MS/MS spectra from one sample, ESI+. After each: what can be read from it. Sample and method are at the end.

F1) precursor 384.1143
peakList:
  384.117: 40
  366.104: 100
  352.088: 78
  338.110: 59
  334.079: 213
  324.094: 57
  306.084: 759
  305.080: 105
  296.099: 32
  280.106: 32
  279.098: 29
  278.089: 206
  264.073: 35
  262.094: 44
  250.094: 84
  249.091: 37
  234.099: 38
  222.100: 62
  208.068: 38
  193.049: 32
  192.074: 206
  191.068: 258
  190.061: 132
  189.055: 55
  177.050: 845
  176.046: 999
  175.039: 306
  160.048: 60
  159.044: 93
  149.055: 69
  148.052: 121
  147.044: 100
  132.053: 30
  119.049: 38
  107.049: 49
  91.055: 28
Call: Ion formula C21H19O7+; adduct and structure open. What was isolated is the M+1 isotope of that ion. Elutes at 4.1 min.

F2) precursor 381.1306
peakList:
  381.130: 669  # C20H22NaO6+ (precursor)
  363.121: 57  # C20H20NaO5+ (H2O lost)
  349.105: 36
  345.107: 21
  335.125: 999  # C19H20NaO4+ (CH2O2 lost)
  321.110: 35
  317.114: 141
  307.130: 290
  303.098: 87
  295.132: 138  # C19H19O3+ (CH3NaO3 lost)
  289.119: 21
  281.117: 62  # C18H17O3+ (C2H5NaO3 lost)
  275.103: 21
  263.106: 64  # C18H15O2+ (C2H7NaO4 lost)
  253.122: 44  # C17H17O2+ (C3H5NaO4 lost)
  235.111: 618  # C17H15O+ (C3H7NaO5 lost)
  231.062: 27
  225.127: 38
  208.124: 44
  207.117: 231  # C16H15+ (C4H7NaO6 lost)
  193.101: 35
  192.093: 23
Call: Ion formula probably C20H22NaO6+. Elutes at 4.1 min.

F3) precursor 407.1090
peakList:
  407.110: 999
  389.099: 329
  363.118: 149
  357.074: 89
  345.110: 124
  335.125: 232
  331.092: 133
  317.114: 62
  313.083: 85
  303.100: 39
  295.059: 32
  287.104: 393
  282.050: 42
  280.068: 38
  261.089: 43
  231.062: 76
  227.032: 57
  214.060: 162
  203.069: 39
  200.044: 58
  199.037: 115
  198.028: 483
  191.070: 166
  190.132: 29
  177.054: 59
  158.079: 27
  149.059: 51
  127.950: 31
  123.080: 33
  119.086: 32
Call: Losses from the precursor: H2O to 389.099. Low-mass fragments fit 123.080 C8H11O+, 119.086 C9H11+. No formula scored well. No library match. Elutes at 4.0 min.

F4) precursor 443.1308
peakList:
  443.131: 999  # C21H24NaO9+ (precursor)
  425.123: 350
  411.104: 264  # C20H20NaO8+ (CH4O lost)
  397.124: 181
  393.096: 114
  383.110: 133  # C19H20NaO7+ (C2H4O2 lost)
  379.118: 46
  369.132: 57  # C19H22NaO6+ (C2H2O3 lost)
  366.112: 59
  365.100: 91  # C19H18NaO6+ (C2H6O3 lost)
  355.115: 55  # C18H20NaO6+ (C3H4O3 lost)
  352.095: 178  # C20H16O6+•
  351.086: 142  # C20H15O6+ (CH9NaO3 lost)
  341.063: 52  # C16H14NaO7+ (C5H10O2 lost)
  337.108: 54  # C20H17O5+ (CH7NaO4 lost)
  337.071: 48  # C19H13O6+ (C2H11NaO3 lost)
  324.099: 88  # C19H16O5+•
  323.090: 65  # C17H16NaO5+ (C4H8O4 lost)
  309.077: 49
  295.097: 72  # C18H15O4+ (C3H9NaO5 lost)
  277.050: 46
  245.042: 102  # C11H10NaO5+ (C10H14O4 lost)
  235.057: 50  # C10H12NaO5+
  231.063: 100  # C11H12NaO4+
  229.048: 49  # C11H10NaO4+
  219.063: 199  # C10H12NaO4+
  217.048: 55  # C10H10NaO4+
  205.050: 59  # C11H9O4+
  203.068: 132  # C10H12NaO3+
  199.036: 61  # C10H8NaO3+
  191.180: 55
  191.070: 113  # C11H11O3+
  189.054: 85  # C11H9O3+
  159.044: 57  # C10H7O2+
  127.000: 59  # C3H4NaO4+
  95.086: 63  # C7H11+
Call: Likely formula C21H24O9 ([M+Na]+, ion C21H24NaO9+). Elutes at 3.9 min.

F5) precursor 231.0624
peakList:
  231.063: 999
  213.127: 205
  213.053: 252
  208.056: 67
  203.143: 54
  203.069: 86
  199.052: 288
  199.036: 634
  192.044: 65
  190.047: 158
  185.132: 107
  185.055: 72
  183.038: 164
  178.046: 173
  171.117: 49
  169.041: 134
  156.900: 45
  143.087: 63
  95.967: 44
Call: Ion formula probably C11H12NaO4+. A better scan would help confirm this. Elutes at 4.1 min.

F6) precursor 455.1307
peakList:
  455.130: 224  # C22H24NaO9+ (precursor)
  437.120: 323  # C22H22NaO8+ (H2O lost)
  423.104: 200
  419.111: 27
  409.125: 47
  405.094: 266
  377.099: 134  # C20H18NaO6+ (C2H6O3 lost)
  373.068: 201
  349.103: 21
  345.073: 52
  276.075: 27
  247.057: 65
  231.062: 311  # C11H12NaO4+
  230.054: 37
  229.047: 999  # C11H10NaO4+
  213.052: 30
  202.060: 39
  199.036: 181  # C10H8NaO3+
  198.029: 212  # C10H7NaO3+•
  197.021: 242  # C10H6NaO3+
  191.070: 25
  177.054: 22
Call: Ion formula probably C22H24NaO9+. Elutes at 4.0 min.

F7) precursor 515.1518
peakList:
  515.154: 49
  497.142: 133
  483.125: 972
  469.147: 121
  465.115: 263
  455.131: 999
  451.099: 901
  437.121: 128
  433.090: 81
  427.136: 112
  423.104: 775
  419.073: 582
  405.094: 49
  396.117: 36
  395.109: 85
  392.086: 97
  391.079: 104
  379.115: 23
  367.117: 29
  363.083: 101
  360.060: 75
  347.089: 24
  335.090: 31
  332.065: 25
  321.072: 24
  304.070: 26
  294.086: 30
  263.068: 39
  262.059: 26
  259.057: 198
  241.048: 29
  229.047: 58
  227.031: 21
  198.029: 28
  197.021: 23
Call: Ion formula probably C24H28NaO11+. This ion alone may not settle the call. Elutes at 4.0 min.

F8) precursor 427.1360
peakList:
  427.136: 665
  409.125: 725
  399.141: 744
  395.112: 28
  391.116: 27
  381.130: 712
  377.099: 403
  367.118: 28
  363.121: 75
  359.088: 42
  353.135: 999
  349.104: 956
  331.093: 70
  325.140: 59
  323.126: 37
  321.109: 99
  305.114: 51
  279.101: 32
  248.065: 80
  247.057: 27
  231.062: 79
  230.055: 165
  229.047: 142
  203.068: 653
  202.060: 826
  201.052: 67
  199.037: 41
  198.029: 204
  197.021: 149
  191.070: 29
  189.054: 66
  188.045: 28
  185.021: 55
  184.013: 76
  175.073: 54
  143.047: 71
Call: Likely calcium adduct ion: CaC15H28N2O8Na+. Elutes at 4.1 min.

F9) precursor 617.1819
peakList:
  617.187: 33  # C28H34NaO14+ (precursor)
  599.174: 52  # C28H32NaO13+ (H2O lost)
  437.120: 360  # C22H22NaO8+ (C6H12O6 lost)
  405.094: 220  # C21H18NaO7+
  377.099: 52  # C20H18NaO6+
  373.068: 170
  231.063: 139  # C11H12NaO4+
  229.047: 999  # C11H10NaO4+
  213.052: 21
  199.036: 91  # C10H8NaO3+
  198.028: 80
  197.021: 253  # C10H6NaO3+
  191.070: 53  # C11H11O3+
  189.055: 31
  177.054: 21
Call: Likely formula C28H34O14 ([M+Na]+, ion C28H34NaO14+). Elutes at 4.1 min.

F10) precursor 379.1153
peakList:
  379.115: 259  # C20H20NaO6+ (precursor)
  351.121: 98  # C19H20NaO5+ (CO lost)
  347.090: 321  # C19H16NaO5+ (CH4O lost)
  332.067: 28
  323.125: 25
  319.095: 185  # C18H16NaO4+ (C2H4O2 lost)
  315.064: 58
  292.110: 21
  291.099: 32
  288.078: 32
  287.070: 176  # C19H11O3+ (CH9NaO3 lost)
  259.076: 31
  237.090: 30
  231.062: 999  # C11H12NaO4+ (C9H8O2 lost)
  213.052: 73  # C11H10NaO3+ (C9H10O3 lost)
  203.068: 47  # C10H12NaO3+ (C10H8O3 lost)
  199.036: 478  # C10H8NaO3+ (C10H12O3 lost)
  198.029: 66
  171.042: 77  # C9H8NaO2+
Call: Ion formula probably C20H20NaO6+. Elutes at 4.2 min.

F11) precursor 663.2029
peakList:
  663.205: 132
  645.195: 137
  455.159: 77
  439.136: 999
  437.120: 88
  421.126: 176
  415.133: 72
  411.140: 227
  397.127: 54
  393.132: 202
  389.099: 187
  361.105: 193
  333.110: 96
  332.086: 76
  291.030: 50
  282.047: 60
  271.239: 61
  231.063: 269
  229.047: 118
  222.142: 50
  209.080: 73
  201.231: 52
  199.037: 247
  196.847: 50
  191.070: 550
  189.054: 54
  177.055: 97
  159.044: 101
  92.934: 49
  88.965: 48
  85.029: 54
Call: Losses from the precursor: H2O to 645.195. Candidate ion formulas, none certain: C22H41N4O15P2+ 0.12. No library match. Elutes at 4.1 min.

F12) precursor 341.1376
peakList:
  327.122: 179
  323.127: 117
  309.111: 999
  295.132: 158  # C19H19O3+ (CH2O2 lost)
  291.101: 591
  281.117: 323  # C18H17O3+ (C2H4O2 lost)
  265.121: 111
  263.106: 789  # C18H15O2+ (C2H6O3 lost)
  253.122: 205  # C17H17O2+ (C3H4O3 lost)
  249.090: 91  # C17H13O2+ (C3H8O3 lost)
  247.111: 82  # C18H15O+ (C2H6O4 lost)
  245.096: 76  # C18H13O+ (C2H8O4 lost)
  237.091: 52  # C16H13O2+ (C4H8O3 lost)
  235.111: 600  # C17H15O+ (C3H6O4 lost)
  225.127: 123  # C16H17O+ (C4H4O4 lost)
  221.096: 140  # C16H13O+ (C4H8O4 lost)
  220.088: 110  # C16H12O+•
  219.116: 78  # C17H15+ (C3H6O5 lost)
  217.101: 66  # C17H13+ (C3H8O5 lost)
  213.127: 68  # C15H17O+ (C5H4O4 lost)
  211.111: 50  # C15H15O+ (C5H6O4 lost)
  209.132: 54  # C16H17+ (C4H4O5 lost)
  209.096: 51  # C15H13O+ (C5H8O4 lost)
  208.124: 49
  207.116: 466  # C16H15+ (C4H6O5 lost)
  204.093: 75
  197.132: 51  # C15H17+ (C5H4O5 lost)
  194.109: 74
  193.101: 143  # C15H13+ (C5H8O5 lost)
  192.093: 219  # C15H12+•
  191.070: 102  # C11H11O3+ (C9H10O2 lost)
  179.085: 94  # C14H11+ (C6H10O5 lost)
  161.060: 64  # C10H9O2+ (C10H12O3 lost)
  159.117: 55  # C12H15+ (C8H6O5 lost)
  159.044: 71  # C10H7O2+ (C10H14O3 lost)
  145.064: 60  # C10H9O+ (C10H12O4 lost)
Call: Likely formula C20H20O5 ([M+H]+, ion C20H21O5+). Elutes at 4.1 min.

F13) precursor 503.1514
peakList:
  503.152: 126  # C23H28NaO11+ (precursor)
  471.126: 999  # C22H24NaO10+ (CH4O lost)
  453.115: 116
  439.100: 234
  421.089: 41
  393.093: 26
  231.063: 127  # C11H12NaO4+
  219.062: 22
  199.036: 63  # C10H8NaO3+
  191.070: 37
  189.054: 24
Call: Ion formula probably C23H28NaO11+. Elutes at 4.0 min.

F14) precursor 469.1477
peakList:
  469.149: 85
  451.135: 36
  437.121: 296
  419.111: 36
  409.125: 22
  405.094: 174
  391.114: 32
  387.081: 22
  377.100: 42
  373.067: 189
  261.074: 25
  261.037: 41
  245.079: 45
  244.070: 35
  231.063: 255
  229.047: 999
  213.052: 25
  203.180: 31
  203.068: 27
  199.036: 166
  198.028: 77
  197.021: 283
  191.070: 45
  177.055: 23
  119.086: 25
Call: Candidate ion formulas, none certain: C23H26NaO9+ 0.08. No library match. Elutes at 4.1 min.

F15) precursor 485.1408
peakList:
  485.143: 137  # C23H26NaO10+ (precursor)
  467.131: 999  # C23H24NaO9+ (H2O lost)
  453.116: 765  # C22H22NaO9+ (CH4O lost)
  439.138: 77  # C22H24NaO8+ (CH2O2 lost)
  435.105: 249
  421.091: 75
  407.110: 56  # C21H20NaO7+ (C2H6O3 lost)
  398.102: 78
  389.064: 116
  380.088: 91
  286.084: 50
  277.066: 64
  261.073: 64  # C12H14NaO5+
  245.080: 64  # C14H13O4+
  245.043: 97  # C11H10NaO5+
  231.062: 284  # C11H12NaO4+
  230.055: 62
  229.047: 150  # C11H10NaO4+
  219.174: 65  # C15H23O+
  217.049: 49  # C12H9O4+
  213.053: 56  # C11H10NaO3+
  213.017: 56  # C10H6NaO4+
  203.068: 80  # C10H12NaO3+
  201.165: 123  # C15H21+
  199.037: 151  # C10H8NaO3+
  198.030: 65
  191.072: 125
  190.060: 67
  189.055: 108  # C11H9O3+
  187.149: 113  # C14H19+
  177.054: 690  # C10H9O3+
  159.117: 53  # C12H15+
  145.102: 64  # C11H13+
  145.029: 149  # C9H5O2+
  133.102: 64  # C10H13+
  85.029: 124  # C4H5O2+
Call: Likely formula C23H26O10 ([M+Na]+, ion C23H26NaO10+). A better scan would help confirm this. Elutes at 4.1 min.

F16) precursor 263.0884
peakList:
  263.087: 52  # C12H16NaO5+ (precursor)
  245.078: 39
  231.137: 78
  231.062: 999  # C11H12NaO4+ (CH4O lost)
  213.127: 64
  213.052: 123
  203.068: 91  # C10H12NaO3+ (C2H4O2 lost)
  199.036: 596
  198.104: 22
Call: Likely formula C12H16O5 ([M+Na]+, ion C12H16NaO5+). A better scan would help confirm this. Elutes at 4.0 min.

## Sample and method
Source: Stachytarpheta cayennensis
Mass spectrometer: Q Exactive
Method: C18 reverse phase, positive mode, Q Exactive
Extract: methanol-water (4:1)
Material: plant
Latitude and longitude as deposited: 21.59 N, 157.96 W
Study: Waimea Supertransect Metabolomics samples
